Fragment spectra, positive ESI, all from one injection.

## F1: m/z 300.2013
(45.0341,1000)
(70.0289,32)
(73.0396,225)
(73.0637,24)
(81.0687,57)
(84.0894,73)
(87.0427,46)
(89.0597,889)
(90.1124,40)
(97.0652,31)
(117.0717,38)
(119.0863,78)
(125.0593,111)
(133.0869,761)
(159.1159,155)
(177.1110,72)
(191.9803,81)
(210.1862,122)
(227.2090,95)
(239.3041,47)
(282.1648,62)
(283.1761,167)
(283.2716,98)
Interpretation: Likely Hexaethylene glycol, OCCOCCOCCOCCOCCOCCO (C12H26O7, [M+NH4]+). Confidence 0.87.
Annotated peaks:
283.1761: C12H27O7+ (NH3 lost)
125.0593: C7H9O2+
119.0863: C9H11+
89.0597: C4H9O2+ (piece *CCOCCO)
81.0687: C6H9+
45.0341: C2H5O+
Candidates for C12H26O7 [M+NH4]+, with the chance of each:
Hexaethylene glycol, OCCOCCOCCOCCOCCOCCO 0.87
other 0.13

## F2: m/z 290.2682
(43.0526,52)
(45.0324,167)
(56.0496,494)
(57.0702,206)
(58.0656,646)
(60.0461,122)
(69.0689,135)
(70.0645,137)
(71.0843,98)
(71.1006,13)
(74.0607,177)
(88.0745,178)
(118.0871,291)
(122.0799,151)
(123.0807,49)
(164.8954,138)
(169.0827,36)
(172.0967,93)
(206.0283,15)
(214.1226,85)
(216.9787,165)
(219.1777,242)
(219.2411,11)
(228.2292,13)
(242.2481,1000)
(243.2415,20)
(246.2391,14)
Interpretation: Candidate ion formulas, none certain: C16H36NO3+ 0.72. If C16H36NO3+: main product ions: 242.2481 C15H32NO+, 122.0799 C4H12NO3+, 118.0871 C5H12NO2+, 88.0745 C4H10NO+, 74.0607 C3H8NO+, 71.0843 C5H11+, 70.0645 C4H8N+, 69.0689 C5H9+, 58.0656 C3H8N+, 57.0702 C4H9+, 56.0496 C3H6N+, 45.0324 C2H5O+.

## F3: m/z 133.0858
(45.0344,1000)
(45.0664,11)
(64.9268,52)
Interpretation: Best ion formula, uncertain: C6H13O3+. Confidence 0.81.
Annotated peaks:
45.0344: C2H5O+ (C4H8O2 lost)

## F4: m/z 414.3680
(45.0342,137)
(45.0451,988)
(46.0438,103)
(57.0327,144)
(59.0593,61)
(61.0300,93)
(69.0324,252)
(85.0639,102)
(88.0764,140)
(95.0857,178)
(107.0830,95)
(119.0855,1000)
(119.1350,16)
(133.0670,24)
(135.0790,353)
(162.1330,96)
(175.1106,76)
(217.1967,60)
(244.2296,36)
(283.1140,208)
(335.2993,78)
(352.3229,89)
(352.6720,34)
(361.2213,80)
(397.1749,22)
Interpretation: By mass alone: 119.0855 C9H11+, 95.0857 C7H11+, 88.0764 C4H10NO+, 59.0593 C2H7N2+, 57.0327 C3H5O+, 45.0342 C2H5O+. Candidate ion formulas, none certain: C23H48N3O3+ 0.26.

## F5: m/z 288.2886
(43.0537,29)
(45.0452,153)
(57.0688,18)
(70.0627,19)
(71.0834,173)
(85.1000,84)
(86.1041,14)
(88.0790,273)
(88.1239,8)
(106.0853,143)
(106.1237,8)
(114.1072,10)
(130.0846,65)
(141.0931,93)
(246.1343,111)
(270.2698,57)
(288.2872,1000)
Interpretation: Best ion formula, uncertain: C17H38NO2+.

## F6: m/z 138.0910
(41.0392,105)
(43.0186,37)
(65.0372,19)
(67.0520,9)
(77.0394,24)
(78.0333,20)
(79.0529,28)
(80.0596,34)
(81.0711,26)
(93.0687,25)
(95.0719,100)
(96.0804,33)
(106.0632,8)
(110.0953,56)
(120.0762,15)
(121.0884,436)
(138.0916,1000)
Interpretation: Likely formula C8H11NO ([M+H]+, ion C8H12NO+). Confidence 0.74.
Annotated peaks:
138.0916: C8H12NO+ precursor
121.0884: C8H11N+•
110.0953: C7H12N+ (CO lost)
96.0804: C6H10N+ (C2H2O lost)
93.0687: C7H9+ (CH3NO lost)
78.0333: C5H4N+ (C3H8O lost)
77.0394: C6H5+ (C2H7NO lost)
43.0186: C2H3O+ (C6H9N lost)
41.0392: C3H5+ (C5H7NO lost)
Candidates, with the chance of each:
2,4,6-Trimethylpyridine 1-oxide, Cc1cc(C)[n+]([O-])c(C)c1 as [M+H]+ 0.25
1-hydroxy-2,4,5-trimethylpyridin-1-ium, Cc1cc(C)[n+](O)cc1C as [M]+ 0.13
1-hydroxy-2,3,6-trimethylpyridin-1-ium, Cc1ccc(C)[n+](O)c1C as [M]+ 0.09
1-hydroxy-2,3,4-trimethylpyridin-1-ium, Cc1cc[n+](O)c(C)c1C as [M]+ 0.07
2,3,5-trimethyl-1-oxidopyridin-1-ium, Cc1cc(C)c(C)[n+]([O-])c1 as [M+H]+ 0.04
other 0.42

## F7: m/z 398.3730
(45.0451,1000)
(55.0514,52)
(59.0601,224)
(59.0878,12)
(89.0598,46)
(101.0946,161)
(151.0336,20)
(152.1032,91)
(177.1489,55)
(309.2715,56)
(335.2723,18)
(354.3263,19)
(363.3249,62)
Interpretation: By mass alone: 59.0601 C2H7N2+. Candidate ion formulas, none certain: C23H48N3O2+ 0.41.

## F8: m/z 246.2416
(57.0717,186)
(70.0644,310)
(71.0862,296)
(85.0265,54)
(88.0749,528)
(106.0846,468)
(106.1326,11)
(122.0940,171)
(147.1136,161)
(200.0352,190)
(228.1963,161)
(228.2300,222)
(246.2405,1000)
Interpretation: Neutral losses: H2O to 228.2300. By mass alone: 88.0749 C4H10NO+, 71.0862 C5H11+.

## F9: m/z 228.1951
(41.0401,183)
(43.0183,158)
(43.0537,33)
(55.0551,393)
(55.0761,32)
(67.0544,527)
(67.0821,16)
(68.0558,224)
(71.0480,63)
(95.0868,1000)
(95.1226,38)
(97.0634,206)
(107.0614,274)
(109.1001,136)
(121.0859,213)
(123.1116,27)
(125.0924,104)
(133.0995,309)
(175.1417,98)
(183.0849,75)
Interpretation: Best ion formula, uncertain: C13H26NO2+. This spectrum alone may not be enough to confirm it.

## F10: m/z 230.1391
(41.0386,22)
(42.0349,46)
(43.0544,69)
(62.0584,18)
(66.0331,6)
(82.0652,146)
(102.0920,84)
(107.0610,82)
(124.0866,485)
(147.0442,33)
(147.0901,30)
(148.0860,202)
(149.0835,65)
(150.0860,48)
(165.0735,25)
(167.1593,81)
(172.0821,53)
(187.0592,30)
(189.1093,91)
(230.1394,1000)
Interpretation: Best ion formula, uncertain: C12H16N5+. This spectrum alone may not be enough to confirm it. Confidence 0.79.
Annotated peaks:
230.1394: C12H16N5+ precursor
148.0860: C8H10N3+ (C4H6N2 lost)
124.0866: C6H10N3+
107.0610: C6H7N2+
82.0652: C5H8N+
43.0544: C3H7+
41.0386: C3H5+

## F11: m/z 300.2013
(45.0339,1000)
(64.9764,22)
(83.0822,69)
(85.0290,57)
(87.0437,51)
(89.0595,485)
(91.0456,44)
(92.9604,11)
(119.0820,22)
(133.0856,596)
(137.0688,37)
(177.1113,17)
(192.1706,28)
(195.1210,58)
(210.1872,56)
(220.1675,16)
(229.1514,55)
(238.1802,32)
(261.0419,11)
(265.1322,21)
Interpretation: Likely Hexaethylene glycol, OCCOCCOCCOCCOCCOCCO (C12H26O7, [M+NH4]+). Confidence 0.88.
Annotated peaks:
195.1210: C8H19O5+ (piece *OCCOCCOCCOCCO)
133.0856: C6H13O3+ (piece *CCOCCOCCO)
89.0595: C4H9O2+ (piece *CCOCCO)
87.0437: C4H7O2+
85.0290: C4H5O2+
45.0339: C2H5O+
Candidates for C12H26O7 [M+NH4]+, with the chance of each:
Hexaethylene glycol, OCCOCCOCCOCCOCCOCCO 0.88
other 0.12

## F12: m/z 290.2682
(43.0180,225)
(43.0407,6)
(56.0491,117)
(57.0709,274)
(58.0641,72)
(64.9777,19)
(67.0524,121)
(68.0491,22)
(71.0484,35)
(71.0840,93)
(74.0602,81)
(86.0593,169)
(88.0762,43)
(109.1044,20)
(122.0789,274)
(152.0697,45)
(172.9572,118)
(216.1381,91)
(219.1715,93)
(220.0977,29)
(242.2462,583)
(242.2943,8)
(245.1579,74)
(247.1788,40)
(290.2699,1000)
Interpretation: Likely formula C16H35NO3 ([M+H]+, ion C16H36NO3+). Confidence 0.78.
Annotated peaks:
290.2699: C16H36NO3+ precursor
242.2462: C15H32NO+ (CH4O2 lost)
88.0762: C4H10NO+
86.0593: C4H8NO+
74.0602: C3H8NO+
71.0484: C4H7O+
58.0641: C3H8N+
57.0709: C4H9+
56.0491: C3H6N+
43.0180: C2H3O+
Candidates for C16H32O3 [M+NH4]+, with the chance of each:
hydroxyhexadecanoate, CCCCCCCCCCCCCCC(O)C(=O)O 0.15
16-hydroxypalmitic acid, O=C(O)CCCCCCCCCCCCCCCO 0.03
other 0.82

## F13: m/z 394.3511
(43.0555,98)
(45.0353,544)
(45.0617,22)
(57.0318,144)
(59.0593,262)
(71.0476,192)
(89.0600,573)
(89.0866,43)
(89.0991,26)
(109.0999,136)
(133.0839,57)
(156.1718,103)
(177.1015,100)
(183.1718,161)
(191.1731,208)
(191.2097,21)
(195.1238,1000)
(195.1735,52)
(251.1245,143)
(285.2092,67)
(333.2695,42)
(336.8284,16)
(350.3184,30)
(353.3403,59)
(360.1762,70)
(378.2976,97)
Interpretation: Best ion formula, uncertain: C21H48NO5+. This scan alone may not settle the call. Some main peaks are unassigned, so the spectrum may be mixed.

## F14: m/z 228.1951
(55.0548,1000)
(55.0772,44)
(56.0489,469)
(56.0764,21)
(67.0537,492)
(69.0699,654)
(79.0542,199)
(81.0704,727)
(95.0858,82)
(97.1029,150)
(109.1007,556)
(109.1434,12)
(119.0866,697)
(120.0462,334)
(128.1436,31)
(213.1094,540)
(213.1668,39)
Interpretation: Likely formula C13H25NO2 ([M+H]+, ion C13H26NO2+). Confidence 0.87.
Annotated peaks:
109.1007: C8H13+
95.0858: C7H11+
81.0704: C6H9+
79.0542: C6H7+
69.0699: C5H9+
67.0537: C5H7+
56.0489: C3H6N+
55.0548: C4H7+
Candidates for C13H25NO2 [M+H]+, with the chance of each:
13-aminotridec-8-enoic acid, NCCCCC=CCCCCCCC(=O)O 0.42
other 0.58

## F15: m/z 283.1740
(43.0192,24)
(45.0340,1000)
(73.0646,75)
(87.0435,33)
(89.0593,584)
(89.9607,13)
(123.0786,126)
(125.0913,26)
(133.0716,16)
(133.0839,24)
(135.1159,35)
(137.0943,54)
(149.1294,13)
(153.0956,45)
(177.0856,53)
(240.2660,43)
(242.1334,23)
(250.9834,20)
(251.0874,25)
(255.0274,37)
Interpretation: [M+H]+ of C12H26O7; best candidate, uncertain: Hexaethylene glycol, OCCOCCOCCOCCOCCOCCO. This ion alone may not settle the call. Confidence 0.52.
Annotated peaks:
89.0593: C4H9O2+
73.0646: C4H9O+
45.0340: C2H5O+

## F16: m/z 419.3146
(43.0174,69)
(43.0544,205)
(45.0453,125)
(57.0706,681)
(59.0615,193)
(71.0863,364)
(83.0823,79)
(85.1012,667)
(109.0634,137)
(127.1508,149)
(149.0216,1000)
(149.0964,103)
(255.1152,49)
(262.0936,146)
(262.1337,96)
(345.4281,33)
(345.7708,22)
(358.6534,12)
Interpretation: Best ion formula, uncertain: C26H43O4+. This spectrum alone may not be enough to confirm it. Confidence 0.73.
Annotated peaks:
149.0964: C10H13O+
85.1012: C6H13+
71.0863: C5H11+
57.0706: C4H9+
43.0544: C3H7+
43.0174: C2H3O+

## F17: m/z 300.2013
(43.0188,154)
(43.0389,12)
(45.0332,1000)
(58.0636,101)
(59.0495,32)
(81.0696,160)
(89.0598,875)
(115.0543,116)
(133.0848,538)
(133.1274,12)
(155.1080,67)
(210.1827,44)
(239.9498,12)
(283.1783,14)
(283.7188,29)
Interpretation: Likely Hexaethylene glycol, OCCOCCOCCOCCOCCOCCO (C12H26O7, [M+NH4]+). Confidence 0.89.
Annotated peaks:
133.0848: C6H13O3+ (piece *CCOCCOCCO)
115.0543: C9H7+
89.0598: C4H9O2+ (piece *CCOCCO)
81.0696: C6H9+
45.0332: C2H5O+
43.0188: C2H3O+
Candidates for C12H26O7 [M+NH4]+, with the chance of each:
Hexaethylene glycol, OCCOCCOCCOCCOCCOCCO 0.89
other 0.11

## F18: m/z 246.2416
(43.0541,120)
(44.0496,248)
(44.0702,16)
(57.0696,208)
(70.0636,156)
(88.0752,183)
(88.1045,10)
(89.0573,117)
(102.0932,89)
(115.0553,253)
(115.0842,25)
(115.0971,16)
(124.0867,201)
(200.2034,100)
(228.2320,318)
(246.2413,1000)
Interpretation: Best ion formula, uncertain: C14H32NO2+. This spectrum alone may not be enough to confirm it. Confidence 0.68.
Annotated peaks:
246.2413: C14H32NO2+ precursor
228.2320: C14H30NO+ (H2O lost)
88.0752: C4H10NO+
57.0696: C4H9+
44.0496: C2H6N+
43.0541: C3H7+
Candidates, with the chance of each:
Myristic acid, CCCCCCCCCCCCCC(=O)O as [M+NH4]+ 0.30
2-[decyl(2-hydroxyethyl)amino]ethanol, CCCCCCCCCCN(CCO)CCO as [M+H]+ 0.03
other 0.67

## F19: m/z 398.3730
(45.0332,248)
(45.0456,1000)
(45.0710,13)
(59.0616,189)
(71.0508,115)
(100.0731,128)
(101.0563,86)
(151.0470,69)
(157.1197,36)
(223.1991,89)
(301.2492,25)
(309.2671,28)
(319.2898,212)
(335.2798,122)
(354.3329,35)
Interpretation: By mass alone: 45.0332 C2H5O+. Candidate ion formulas, none certain: C23H48N3O2+ 0.09.

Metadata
Organism: Homo sapiens
Mass spectrometer: 6545 Q-TOF LC/MS
Title: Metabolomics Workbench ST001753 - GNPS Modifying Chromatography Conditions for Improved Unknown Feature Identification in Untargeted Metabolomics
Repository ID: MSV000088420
